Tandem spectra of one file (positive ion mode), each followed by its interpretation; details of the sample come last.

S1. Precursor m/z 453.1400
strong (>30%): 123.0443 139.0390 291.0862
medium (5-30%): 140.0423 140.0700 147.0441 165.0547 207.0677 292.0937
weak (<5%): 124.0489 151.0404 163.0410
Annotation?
[M+H]+ of C21H24O11; a weak lead is Catechin 7-O-glucopyranoside, OCC1OC(Oc2cc(O)c3c(c2)OC(c2ccc(O)c(O)c2)C(O)C3)C(O)C(O)C1O or something close to it. Class: Flavonoids. RT 59 s.
Annotated peaks: 291.0862 C15H15O6+; 165.0547 C9H9O3+; 147.0441 C9H7O2+; 139.0390 C7H7O3+; 123.0443 C7H7O2+
Chance of each structure for C21H24O11 [M+H]+: Catechin 7-O-glucopyranoside, OCC1OC(Oc2cc(O)c3c(c2)OC(c2ccc(O)c(O)c2)C(O)C3)C(O)C(O)C1O: 0.50; Catechin-5-O-glucoside, OCC1OC(Oc2cc(O)cc3c2CC(O)C(c2ccc(O)c(O)c2)O3)C(O)C(O)C1O: 0.17; Catechin 4'-O-glucopyranoside, OCC1OC(Oc2ccc(C3Oc4cc(O)cc(O)c4CC3O)cc2O)C(O)C(O)C1O: 0.07; Catechin 3'-glucoside, OCC1OC(Oc2cc(C3Oc4cc(O)cc(O)c4CC3O)ccc2O)C(O)C(O)C1O: 0.05; other: 0.21

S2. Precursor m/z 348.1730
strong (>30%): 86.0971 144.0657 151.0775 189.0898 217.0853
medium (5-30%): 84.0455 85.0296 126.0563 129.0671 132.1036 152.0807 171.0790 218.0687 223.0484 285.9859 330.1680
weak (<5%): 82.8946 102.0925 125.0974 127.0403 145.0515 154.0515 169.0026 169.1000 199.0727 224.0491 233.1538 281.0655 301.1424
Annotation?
Small ions: 144.0657 C6H10NO3+, 86.0971 C5H12N+. Possible markers: 86.0971 (leucine or isoleucine immonium). No confident formula. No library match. RT 59 s.

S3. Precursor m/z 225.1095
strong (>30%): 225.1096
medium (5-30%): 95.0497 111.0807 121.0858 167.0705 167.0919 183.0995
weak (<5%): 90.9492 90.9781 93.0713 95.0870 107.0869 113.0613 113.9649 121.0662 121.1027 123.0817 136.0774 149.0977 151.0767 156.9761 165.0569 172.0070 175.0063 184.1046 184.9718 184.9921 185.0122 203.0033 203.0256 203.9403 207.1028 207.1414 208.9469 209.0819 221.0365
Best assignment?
Likely formula C10H18O4 ([M+Na]+, ion C10H18NaO4+). RT 60 s.

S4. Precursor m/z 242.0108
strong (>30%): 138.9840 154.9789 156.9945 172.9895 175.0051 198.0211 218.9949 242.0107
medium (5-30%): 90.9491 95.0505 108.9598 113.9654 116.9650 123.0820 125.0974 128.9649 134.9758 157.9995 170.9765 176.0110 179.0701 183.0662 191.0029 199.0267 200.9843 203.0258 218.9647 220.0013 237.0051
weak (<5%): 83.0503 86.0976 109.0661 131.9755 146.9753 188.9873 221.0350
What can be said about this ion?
Likely iron adduct ion: FeC8H12NO4+. RT 53 s.

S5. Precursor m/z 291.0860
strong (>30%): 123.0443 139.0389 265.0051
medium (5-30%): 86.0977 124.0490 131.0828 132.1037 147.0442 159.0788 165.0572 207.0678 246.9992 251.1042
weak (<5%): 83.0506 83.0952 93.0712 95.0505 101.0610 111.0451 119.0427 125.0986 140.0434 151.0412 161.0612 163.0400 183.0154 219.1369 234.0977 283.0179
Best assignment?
[M+H]+ of C15H14O6, probably epicatechin, Oc1cc(O)c2c(c1)OC(c1ccc(O)c(O)c1)C(O)C2. Class: Flavonoids. RT 57 s.
Annotated peaks: 147.0442 C9H7O2+; 139.0389 C7H7O3+; 123.0443 C7H7O2+
Chance of each structure for C15H14O6 [M+H]+: epicatechin, Oc1cc(O)c2c(c1)OC(c1ccc(O)c(O)c1)C(O)C2: 0.85; other: 0.15

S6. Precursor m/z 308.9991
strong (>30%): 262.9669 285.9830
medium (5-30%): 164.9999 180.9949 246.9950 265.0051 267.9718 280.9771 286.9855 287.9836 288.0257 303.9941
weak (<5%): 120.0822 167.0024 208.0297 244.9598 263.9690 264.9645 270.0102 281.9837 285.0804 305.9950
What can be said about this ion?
Likely iron adduct ion: FeC11H13N2O3S+. RT 63 s.

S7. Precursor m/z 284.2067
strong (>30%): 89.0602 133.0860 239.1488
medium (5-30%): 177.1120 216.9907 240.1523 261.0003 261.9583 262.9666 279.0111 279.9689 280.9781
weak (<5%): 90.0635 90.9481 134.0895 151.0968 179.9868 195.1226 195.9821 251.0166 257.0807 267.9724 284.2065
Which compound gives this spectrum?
Likely formula C12H26O6 ([M+NH4]+, ion C12H30NO6+). This scan alone may not settle the call. RT 62 s.
Annotated peaks: 284.2065 C12H30NO6+ (precursor); 239.1488 C10H23O6+ (loss of C2H7N); 133.0860 C6H13O3+; 89.0602 C4H9O2+

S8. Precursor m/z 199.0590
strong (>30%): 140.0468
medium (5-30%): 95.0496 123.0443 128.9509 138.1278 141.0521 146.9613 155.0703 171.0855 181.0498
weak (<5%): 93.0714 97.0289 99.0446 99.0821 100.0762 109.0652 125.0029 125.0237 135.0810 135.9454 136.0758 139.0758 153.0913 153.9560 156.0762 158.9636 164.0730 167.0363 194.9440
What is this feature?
Ion formula probably C9H11O5+. This scan alone may not settle the call. RT 60 s.
Annotated peaks: 181.0498 C9H9O4+ (loss of H2O); 155.0703 C8H11O3+ (loss of CO2); 140.0468 C7H8O3+•; 123.0443 C7H7O2+ (loss of C2H4O3); 95.0496 C6H7O+

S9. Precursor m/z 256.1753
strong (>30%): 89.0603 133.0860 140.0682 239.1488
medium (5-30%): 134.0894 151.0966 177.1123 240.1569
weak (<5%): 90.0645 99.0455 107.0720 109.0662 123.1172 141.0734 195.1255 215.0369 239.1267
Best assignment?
The ion is C10H26NO6+. Class: Organooxygen compounds. RT 61 s.
Annotated peaks: 239.1488 C10H23O6+ (loss of NH3); 177.1123 C8H17O4+ (loss of C2H9NO2); 151.0966 C6H15O4+; 133.0860 C6H13O3+; 123.1172 C9H15+; 89.0603 C4H9O2+

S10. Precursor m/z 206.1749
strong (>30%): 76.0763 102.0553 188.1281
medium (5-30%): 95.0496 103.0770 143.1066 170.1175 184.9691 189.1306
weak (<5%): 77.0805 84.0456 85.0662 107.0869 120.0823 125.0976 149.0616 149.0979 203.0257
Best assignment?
Ion formula probably C10H24NO3+. RT 57 s.
Annotated peaks: 143.1066 C8H15O2+ (loss of C2H9NO); 102.0553 C4H8NO2+; 95.0496 C6H7O+; 76.0763 C3H10NO+

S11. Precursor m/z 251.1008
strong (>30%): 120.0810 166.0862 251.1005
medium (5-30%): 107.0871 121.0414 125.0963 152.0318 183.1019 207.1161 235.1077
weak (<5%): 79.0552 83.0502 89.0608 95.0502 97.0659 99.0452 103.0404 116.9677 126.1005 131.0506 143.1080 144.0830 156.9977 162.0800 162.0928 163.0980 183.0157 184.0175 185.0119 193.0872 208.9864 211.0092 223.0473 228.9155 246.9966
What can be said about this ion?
Small ions: 125.0963 C8H13O+, 120.0810 C8H10N+. Possible markers: 120.0810 (phenylalanine immonium). No confident formula. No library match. RT 58 s.

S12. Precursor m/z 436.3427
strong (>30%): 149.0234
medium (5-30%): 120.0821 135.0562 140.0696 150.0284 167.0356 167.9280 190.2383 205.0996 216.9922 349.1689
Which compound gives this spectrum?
Ion formula probably C26H46NO4+. Class: Benzene and substituted derivatives. RT 61 s.
Annotated peaks: 149.0234 C8H5O3+

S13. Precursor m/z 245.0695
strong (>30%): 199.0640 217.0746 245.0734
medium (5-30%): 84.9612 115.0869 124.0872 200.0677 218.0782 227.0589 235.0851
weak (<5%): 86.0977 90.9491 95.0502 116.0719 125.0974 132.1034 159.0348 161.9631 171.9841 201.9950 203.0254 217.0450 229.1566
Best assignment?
Likely metal adduct ion. RT 56 s.

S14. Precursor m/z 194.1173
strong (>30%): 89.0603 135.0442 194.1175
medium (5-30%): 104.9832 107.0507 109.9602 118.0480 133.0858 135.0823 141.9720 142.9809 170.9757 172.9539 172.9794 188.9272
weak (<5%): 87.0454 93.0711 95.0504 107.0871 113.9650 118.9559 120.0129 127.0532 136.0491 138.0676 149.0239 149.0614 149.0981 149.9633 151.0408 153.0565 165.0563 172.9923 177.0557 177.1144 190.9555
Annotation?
The ion is C11H16NO2+. This scan alone may not settle the call. RT 60 s.

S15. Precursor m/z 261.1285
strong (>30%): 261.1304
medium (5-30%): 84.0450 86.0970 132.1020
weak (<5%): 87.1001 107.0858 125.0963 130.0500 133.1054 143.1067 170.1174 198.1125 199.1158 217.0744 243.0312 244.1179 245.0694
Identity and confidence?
Small ions: 143.1067 C8H15O2+, 132.1020 C6H14NO2+, 130.0500 C5H8NO3+, 125.0963 C8H13O+, 86.0970 C5H12N+, 84.0450 C4H6NO+. Possible markers: 86.0970 (leucine or isoleucine immonium), 84.0450 (glutamate or glutamine fragment). No confident formula. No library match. RT 60 s.

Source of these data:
Organism or sample type: Homo sapiens
Acquired on: Q Exactive
Preparation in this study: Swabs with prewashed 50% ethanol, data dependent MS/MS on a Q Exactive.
Extract: 50% ethanol swab
Material: skin or object surface swab
Dataset: MS Group 4 Person 4.1 through 4.4
